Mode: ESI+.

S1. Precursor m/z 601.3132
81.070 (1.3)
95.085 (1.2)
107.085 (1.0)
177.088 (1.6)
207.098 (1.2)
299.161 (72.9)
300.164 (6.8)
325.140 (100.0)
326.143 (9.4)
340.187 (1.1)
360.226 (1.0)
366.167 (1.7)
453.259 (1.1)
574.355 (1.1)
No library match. No confident formula. tR 5.6 min.

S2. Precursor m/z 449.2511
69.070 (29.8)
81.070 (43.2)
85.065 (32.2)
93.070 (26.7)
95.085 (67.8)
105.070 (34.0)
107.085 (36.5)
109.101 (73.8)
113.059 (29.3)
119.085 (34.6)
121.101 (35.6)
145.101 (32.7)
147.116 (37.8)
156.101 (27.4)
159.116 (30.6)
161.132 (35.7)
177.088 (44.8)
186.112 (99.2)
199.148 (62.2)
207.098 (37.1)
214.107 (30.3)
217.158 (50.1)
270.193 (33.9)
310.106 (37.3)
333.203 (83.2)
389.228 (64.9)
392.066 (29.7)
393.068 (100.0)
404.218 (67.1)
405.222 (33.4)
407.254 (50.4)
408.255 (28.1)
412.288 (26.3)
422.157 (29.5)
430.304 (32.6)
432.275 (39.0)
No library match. No confident formula. By mass alone: 161.132 C12H17+, 159.116 C12H15+, 156.101 C8H14NO2+, 147.116 C11H15+, 145.101 C11H13+, 121.101 C9H13+, 119.085 C9H11+, 113.059 C6H9O2+, 109.101 C8H13+, 107.085 C8H11+, 105.070 C8H9+, 95.085 C7H11+, 93.070 C7H9+, 85.065 C5H9O+, 81.070 C6H9+, 69.070 C5H9+. tR 6.3 min.

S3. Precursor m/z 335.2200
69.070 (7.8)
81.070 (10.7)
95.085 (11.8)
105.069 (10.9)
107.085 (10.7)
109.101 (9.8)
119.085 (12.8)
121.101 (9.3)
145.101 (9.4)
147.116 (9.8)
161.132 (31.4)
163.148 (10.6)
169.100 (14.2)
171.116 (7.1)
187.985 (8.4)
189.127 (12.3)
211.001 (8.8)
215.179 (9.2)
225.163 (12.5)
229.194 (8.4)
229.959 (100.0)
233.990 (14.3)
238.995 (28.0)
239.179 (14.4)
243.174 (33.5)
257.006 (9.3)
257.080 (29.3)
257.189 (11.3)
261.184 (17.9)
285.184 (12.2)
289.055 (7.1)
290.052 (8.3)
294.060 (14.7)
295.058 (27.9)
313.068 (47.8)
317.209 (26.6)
The ion is C20H31O4+. This scan alone may not settle the call. tR 7.7 min.

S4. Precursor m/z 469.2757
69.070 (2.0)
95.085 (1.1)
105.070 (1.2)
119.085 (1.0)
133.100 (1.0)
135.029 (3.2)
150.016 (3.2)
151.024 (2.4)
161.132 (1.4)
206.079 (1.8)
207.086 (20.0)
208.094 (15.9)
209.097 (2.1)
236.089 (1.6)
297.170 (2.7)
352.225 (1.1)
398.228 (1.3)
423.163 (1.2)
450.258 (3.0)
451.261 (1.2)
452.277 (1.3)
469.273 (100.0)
Tentative composition C26H39NNaO5+. What was isolated is the M+1 isotope of that ion. tR 7.8 min.

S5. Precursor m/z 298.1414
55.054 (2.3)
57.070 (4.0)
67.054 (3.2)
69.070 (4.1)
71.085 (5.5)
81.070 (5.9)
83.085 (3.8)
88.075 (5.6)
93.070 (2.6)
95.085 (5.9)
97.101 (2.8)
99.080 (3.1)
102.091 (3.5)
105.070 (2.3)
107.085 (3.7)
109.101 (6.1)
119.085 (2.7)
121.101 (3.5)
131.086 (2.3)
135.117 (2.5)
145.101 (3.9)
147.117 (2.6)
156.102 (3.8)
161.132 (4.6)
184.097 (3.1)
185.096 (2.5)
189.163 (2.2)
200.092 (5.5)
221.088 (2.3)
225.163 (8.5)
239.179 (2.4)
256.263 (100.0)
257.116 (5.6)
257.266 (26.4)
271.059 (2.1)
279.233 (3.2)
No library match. No confident formula. By mass alone: 109.101 C8H13+, 95.085 C7H11+, 88.075 C4H10NO+, 81.070 C6H9+, 71.085 C5H11+. tR 8.0 min.

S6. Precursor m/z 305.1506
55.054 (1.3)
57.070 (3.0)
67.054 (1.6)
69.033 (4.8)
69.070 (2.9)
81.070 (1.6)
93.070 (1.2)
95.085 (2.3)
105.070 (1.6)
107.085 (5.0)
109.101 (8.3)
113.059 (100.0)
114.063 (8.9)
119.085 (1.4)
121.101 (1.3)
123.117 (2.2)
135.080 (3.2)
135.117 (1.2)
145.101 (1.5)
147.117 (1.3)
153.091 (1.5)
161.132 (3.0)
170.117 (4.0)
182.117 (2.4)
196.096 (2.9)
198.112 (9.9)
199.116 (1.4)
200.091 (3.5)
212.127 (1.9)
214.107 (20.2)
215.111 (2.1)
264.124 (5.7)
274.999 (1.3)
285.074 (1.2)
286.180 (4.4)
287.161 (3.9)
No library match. No confident formula. By mass alone: 113.059 C6H9O2+, 109.101 C8H13+, 107.085 C8H11+. tR 8.5 min.

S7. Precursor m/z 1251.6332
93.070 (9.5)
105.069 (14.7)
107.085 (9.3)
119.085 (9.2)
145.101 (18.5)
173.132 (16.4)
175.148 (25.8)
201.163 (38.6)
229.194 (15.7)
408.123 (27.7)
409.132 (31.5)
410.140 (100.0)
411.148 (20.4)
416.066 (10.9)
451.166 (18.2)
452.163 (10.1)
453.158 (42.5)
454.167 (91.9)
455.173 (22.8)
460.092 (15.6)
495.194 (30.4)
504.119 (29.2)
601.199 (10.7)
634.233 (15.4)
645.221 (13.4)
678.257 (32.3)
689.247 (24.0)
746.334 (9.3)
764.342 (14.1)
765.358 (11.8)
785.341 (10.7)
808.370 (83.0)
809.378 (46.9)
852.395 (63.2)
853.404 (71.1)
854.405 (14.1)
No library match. No confident formula. By mass alone: 173.132 C13H17+, 145.101 C11H13+, 119.085 C9H11+, 107.085 C8H11+, 105.069 C8H9+, 93.070 C7H9+. tR 10.0 min.

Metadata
Sample origin: Alternaria
Acquired on: Q Exactive
Study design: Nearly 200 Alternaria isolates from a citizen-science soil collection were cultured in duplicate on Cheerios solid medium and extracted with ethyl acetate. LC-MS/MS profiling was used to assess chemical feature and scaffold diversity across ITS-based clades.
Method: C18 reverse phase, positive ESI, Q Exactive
Time: 3 weeks
Material: fungal culture extract
Extract: ethyl acetate
Dataset: Chemical and Genetic Fungal Diversity
Repository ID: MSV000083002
